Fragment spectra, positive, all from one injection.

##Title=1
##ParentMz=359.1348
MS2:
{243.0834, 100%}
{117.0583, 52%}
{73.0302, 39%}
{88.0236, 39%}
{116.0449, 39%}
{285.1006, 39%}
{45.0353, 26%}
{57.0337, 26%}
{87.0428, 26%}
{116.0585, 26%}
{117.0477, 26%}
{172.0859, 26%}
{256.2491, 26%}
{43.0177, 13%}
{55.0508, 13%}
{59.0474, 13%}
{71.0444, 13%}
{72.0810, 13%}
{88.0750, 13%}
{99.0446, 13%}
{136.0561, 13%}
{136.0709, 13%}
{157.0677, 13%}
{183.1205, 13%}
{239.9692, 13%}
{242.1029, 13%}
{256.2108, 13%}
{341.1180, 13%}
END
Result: Ion formula probably C17H19N4O5+. Class: Pteridines and derivatives. Estimated probability 0.66. Retention 96 s.
Ranked candidates for C17H20N4O6 [M+H-H2O]+: Riboflavin, Cc1cc2nc3c(=O)[nH]c(=O)nc-3n(CC(O)C(O)C(O)CO)c2cc1C, p=0.30; none of these, p=0.70
Peak formulas, by exact mass: 242.1029 C11H16NO5+; 172.0859 C10H10N3+; 136.0709 C3H10N3O3+; 116.0449 C3H6N3O2+; 99.0446 C5H7O2+; 88.0750 C4H10NO+; 72.0810 C4H10N+; 57.0337 C3H5O+; 43.0177 C2H3O+

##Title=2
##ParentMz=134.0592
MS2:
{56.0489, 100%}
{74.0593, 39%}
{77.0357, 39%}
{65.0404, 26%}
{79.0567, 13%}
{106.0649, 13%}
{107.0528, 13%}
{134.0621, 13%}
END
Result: Ion formula probably C8H8NO+. Retention 96 s.

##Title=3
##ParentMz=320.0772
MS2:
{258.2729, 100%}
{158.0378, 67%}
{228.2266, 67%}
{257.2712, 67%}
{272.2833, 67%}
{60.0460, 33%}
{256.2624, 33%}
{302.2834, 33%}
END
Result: Composition C11H15N5NaO3S+; not identified further. Another ion of the same compound would help confirm this. Some main peaks are unassigned, so the spectrum may be mixed. The spectrum may be mixed. Retention 96 s.

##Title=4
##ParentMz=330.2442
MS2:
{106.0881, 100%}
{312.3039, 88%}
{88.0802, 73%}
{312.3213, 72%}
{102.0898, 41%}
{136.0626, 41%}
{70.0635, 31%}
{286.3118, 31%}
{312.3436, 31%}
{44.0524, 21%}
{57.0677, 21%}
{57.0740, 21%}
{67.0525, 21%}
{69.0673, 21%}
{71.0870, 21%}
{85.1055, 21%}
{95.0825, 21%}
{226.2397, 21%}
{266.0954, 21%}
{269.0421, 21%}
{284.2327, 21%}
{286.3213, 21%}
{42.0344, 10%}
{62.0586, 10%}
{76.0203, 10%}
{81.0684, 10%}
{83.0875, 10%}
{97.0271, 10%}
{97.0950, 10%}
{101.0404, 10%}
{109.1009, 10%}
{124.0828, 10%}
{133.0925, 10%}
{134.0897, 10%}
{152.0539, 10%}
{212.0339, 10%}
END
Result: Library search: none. No formula scored well. Small ions: 109.1009 C8H13+, 70.0635 C4H8N+, 62.0586 C2H8NO+, 42.0344 C2H4N+. Possible markers: 70.0635 (proline immonium). The spectrum may be mixed. Retention 96 s.

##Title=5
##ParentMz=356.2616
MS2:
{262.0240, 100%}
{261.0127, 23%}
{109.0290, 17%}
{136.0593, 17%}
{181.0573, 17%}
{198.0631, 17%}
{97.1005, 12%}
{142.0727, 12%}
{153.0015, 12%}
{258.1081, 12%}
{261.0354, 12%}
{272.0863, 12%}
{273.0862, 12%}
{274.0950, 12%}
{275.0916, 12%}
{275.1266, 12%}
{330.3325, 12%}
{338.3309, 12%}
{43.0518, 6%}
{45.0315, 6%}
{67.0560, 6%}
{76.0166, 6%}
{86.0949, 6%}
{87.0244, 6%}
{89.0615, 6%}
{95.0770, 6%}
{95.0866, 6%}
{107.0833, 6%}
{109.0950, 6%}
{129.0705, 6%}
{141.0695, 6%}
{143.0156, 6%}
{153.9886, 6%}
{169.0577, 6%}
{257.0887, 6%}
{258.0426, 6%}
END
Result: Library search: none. No formula scored well. Small ions: 141.0695 C11H9+, 129.0705 C10H9+, 97.1005 C7H13+, 95.0866 C7H11+, 86.0949 C5H12N+. The spectrum may be mixed. Retention 96 s.

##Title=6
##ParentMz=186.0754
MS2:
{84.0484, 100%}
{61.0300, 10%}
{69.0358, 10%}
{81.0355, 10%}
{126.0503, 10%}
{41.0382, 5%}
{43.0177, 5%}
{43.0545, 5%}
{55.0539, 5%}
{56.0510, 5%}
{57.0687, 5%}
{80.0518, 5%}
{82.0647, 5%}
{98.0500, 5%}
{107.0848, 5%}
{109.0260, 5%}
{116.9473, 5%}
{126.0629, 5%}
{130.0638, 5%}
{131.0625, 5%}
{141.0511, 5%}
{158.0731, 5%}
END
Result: Ion formula probably C8H12NO4+. This scan alone may not settle the call. Some main peaks are unassigned, so the spectrum may be mixed. The spectrum may be mixed. Retention 98 s.

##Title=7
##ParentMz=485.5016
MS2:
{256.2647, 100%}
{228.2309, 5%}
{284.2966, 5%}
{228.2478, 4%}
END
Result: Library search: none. Formula candidates: C30H65N2O2+ (73% of fragment height). The first would be C30H64N2O2 as [M+H]+. Assuming C30H65N2O2+: assigned ions: 284.2966 C18H38NO+, 256.2647 C16H34NO+, 228.2309 C14H30NO+. Retention 98 s.

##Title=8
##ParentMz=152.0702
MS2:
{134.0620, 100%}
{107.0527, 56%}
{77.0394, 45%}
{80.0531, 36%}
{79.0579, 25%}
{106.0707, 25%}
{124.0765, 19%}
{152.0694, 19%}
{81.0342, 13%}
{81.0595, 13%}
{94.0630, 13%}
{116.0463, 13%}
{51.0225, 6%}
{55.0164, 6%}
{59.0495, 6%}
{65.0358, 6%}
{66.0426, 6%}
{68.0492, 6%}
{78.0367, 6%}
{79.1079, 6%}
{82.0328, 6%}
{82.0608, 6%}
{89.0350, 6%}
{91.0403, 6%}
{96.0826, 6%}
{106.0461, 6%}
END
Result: Composition C8H10NO2+; not identified further. Another ion of the same compound would help confirm this. Retention 99 s.

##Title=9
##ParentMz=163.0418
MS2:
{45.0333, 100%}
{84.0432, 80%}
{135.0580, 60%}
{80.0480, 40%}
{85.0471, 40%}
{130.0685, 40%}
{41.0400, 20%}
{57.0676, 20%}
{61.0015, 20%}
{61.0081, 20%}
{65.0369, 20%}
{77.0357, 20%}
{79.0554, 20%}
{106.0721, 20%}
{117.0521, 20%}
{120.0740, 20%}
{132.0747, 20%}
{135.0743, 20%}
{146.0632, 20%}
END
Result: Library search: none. No formula scored well. Small ions: 45.0333 C2H5O+. Retention 99 s.

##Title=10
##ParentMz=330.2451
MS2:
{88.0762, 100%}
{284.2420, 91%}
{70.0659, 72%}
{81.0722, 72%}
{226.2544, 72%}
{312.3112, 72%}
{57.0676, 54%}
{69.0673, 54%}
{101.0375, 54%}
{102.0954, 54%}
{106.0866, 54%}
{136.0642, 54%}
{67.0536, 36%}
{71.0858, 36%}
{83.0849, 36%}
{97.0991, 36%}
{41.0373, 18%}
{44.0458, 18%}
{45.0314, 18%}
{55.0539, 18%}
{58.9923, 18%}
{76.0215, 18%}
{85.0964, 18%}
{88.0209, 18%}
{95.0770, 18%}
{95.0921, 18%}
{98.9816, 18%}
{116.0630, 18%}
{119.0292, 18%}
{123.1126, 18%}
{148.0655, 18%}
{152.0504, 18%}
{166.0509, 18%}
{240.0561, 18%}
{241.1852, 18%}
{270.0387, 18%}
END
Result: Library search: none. No formula scored well. Small ions: 106.0866 C4H12NO2+, 88.0762 C4H10NO+, 83.0849 C6H11+, 71.0858 C5H11+, 70.0659 C4H8N+, 55.0539 C4H7+, 41.0373 C3H5+. Possible markers: 70.0659 (proline immonium). The spectrum may be mixed. Retention 99 s.

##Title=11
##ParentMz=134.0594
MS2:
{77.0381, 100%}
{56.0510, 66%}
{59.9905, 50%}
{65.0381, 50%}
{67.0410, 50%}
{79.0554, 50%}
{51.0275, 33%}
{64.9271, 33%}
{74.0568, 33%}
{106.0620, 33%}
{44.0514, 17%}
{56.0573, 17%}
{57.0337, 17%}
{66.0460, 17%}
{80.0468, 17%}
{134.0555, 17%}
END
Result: Composition C8H8NO+; not identified further. This scan alone may not settle the call. Retention 100 s.

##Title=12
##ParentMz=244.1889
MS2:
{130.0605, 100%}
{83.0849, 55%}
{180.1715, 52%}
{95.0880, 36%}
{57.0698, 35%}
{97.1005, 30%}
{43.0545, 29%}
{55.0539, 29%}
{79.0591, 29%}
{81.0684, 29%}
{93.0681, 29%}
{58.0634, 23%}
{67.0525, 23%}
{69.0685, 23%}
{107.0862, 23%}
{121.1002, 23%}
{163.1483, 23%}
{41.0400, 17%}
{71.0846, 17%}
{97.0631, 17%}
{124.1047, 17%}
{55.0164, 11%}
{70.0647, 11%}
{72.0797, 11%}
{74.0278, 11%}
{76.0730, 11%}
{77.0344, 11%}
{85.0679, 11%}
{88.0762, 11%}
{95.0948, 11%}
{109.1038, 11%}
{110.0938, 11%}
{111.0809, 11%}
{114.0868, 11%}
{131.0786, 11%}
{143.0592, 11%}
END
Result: Ion formula probably C13H26NO3+. The spectrum may be mixed. Retention 100 s.

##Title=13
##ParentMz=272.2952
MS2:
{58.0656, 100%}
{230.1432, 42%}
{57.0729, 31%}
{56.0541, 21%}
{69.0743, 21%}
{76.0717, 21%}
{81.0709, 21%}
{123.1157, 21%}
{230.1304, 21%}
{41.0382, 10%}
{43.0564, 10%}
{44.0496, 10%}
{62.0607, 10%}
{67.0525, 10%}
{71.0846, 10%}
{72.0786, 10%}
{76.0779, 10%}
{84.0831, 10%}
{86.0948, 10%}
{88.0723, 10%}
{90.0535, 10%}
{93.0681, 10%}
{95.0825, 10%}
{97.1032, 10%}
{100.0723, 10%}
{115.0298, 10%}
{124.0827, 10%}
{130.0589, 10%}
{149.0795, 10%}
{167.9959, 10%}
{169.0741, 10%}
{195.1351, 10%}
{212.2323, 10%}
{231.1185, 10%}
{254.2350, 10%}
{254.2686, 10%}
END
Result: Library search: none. No formula scored well. Small ions: 86.0948 C5H12N+, 71.0846 C5H11+, 62.0607 C2H8NO+, 58.0656 C3H8N+, 44.0496 C2H6N+, 41.0382 C3H5+. The spectrum may be mixed. Retention 100 s.

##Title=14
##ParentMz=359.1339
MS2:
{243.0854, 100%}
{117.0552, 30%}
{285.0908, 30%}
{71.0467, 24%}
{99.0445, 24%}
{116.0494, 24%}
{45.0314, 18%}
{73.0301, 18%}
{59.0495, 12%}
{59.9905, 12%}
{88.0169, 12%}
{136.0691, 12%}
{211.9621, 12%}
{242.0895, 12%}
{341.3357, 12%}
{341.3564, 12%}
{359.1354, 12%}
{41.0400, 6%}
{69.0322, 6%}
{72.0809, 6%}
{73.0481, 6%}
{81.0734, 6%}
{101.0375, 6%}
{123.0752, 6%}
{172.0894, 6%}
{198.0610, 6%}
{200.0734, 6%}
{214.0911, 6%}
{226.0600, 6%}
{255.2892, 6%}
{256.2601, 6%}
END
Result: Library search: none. No formula scored well. Small ions: 116.0494 C8H6N+, 72.0809 C4H10N+, 59.0495 C3H7O+. Retention 100 s.

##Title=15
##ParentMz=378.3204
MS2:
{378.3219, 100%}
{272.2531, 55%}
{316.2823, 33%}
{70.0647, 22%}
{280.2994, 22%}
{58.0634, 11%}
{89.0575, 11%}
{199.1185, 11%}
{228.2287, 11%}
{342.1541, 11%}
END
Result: Ion formula probably C20H44NO5+. This spectrum alone may not be enough to confirm it. Retention 100 s.

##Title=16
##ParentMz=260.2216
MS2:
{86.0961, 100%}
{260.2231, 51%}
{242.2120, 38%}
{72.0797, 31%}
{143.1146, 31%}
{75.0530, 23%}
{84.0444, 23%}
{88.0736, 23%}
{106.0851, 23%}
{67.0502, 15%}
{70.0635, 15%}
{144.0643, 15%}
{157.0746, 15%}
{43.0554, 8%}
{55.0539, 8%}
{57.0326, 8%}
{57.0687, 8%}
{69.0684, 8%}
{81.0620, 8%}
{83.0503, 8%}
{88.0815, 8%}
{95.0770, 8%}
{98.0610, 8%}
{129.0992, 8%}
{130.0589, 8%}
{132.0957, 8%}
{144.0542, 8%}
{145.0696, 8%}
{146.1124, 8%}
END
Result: Ion formula probably C14H30NO3+. Estimated probability 0.51. Retention 102 s.
Peak formulas, by exact mass: 260.2231 precursor; 242.2120 C14H28NO2+ (loss of H2O); 106.0851 C4H12NO2+; 98.0610 C5H8NO+; 86.0961 C5H12N+; 84.0444 C4H6NO+; 83.0503 C5H7O+; 72.0797 C4H10N+; 69.0684 C5H9+; 57.0687 C4H9+; 57.0326 C3H5O+; 55.0539 C4H7+; 43.0554 C3H7+

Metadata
Source: Homo sapiens
MS platform: ABI Sciex 6600 TripleTOF
Run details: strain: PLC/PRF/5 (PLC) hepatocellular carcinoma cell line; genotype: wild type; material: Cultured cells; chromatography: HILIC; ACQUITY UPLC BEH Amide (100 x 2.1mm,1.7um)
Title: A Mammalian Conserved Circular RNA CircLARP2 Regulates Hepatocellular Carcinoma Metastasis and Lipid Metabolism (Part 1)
